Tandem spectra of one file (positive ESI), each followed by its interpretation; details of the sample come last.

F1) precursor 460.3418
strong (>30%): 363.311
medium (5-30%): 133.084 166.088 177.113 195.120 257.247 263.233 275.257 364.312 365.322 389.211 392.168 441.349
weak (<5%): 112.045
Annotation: Ion formula probably C28H46NO4+. (p = 0.54). It comes off at 6.4 min.
Annotated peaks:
  257.247 = C16H33O2+
  263.233 = C18H31O+ loss of C10H15NO3
  275.257 = C16H35O3+ loss of C12H11NO
  365.322 = C27H41+ loss of CH5NO4

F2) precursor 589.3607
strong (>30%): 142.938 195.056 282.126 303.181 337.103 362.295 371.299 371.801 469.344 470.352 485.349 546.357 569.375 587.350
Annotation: Ion formula probably C27H57O11S+. This ion alone may not settle the call. It comes off at 7.0 min.

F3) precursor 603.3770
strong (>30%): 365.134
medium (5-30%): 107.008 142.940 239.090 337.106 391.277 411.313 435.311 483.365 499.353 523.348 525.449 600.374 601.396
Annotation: Ion formula probably C28H59O11S+. This ion alone may not settle the call. It comes off at 7.5 min.

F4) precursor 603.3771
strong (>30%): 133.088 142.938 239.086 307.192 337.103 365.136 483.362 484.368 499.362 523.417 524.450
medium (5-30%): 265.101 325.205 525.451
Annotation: Ion formula probably C28H59O11S+. This ion alone may not settle the call. It comes off at 7.5 min.

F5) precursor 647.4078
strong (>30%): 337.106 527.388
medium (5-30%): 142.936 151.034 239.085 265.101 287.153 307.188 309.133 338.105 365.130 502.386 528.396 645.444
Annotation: Ion formula probably C30H63O12S+. This ion alone may not settle the call. It comes off at 7.5 min.

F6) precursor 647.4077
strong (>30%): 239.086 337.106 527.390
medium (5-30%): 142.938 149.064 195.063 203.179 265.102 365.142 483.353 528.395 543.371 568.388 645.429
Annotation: Ion formula probably C30H63O12S+. This ion alone may not settle the call. It comes off at 7.6 min.

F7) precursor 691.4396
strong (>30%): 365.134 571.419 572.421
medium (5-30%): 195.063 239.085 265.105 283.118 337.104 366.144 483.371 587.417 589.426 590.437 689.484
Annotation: C34H68KO11+; most likely C34H68O11 as [M+K]+. No structure assigned. This ion alone may not settle the call. (p = 0.71). It comes off at 7.6 min.
Annotated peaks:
  195.063 = C10H11O4+
  265.105 = C14H17O5+
  283.118 = C14H19O6+
  571.419 = C32H59O8+ loss of C2H9KO3
  587.417 = C32H59O9+ loss of C2H9KO2
  589.426 = C32H61O9+ loss of C2H7KO2

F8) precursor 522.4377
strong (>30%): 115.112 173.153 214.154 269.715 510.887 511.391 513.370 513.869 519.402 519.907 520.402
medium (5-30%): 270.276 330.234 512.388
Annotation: Ion formula probably C28H60NO7+. This scan alone may not settle the call. Some main peaks are unassigned, so the spectrum may be mixed. It comes off at 8.3 min.

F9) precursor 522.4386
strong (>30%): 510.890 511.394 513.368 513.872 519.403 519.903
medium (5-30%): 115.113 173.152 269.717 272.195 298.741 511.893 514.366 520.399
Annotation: Ion formula probably C28H60NO7+. This scan alone may not settle the call. Some main peaks are unassigned, so the spectrum may be mixed. It comes off at 8.3 min.

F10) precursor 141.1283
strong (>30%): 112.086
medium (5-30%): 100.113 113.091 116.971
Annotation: Ion formula probably C9H17O+. (p = 0.62). It comes off at 9.8 min.
Chance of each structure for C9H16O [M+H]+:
  10% 3-nonen-2-one, CCCCCC=CC(C)=O
  90% other

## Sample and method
Organism or sample type: Homo sapiens
Acquired on: maXis
Preparation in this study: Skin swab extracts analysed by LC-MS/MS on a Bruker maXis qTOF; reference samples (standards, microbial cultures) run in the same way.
Material: skin swab
Study: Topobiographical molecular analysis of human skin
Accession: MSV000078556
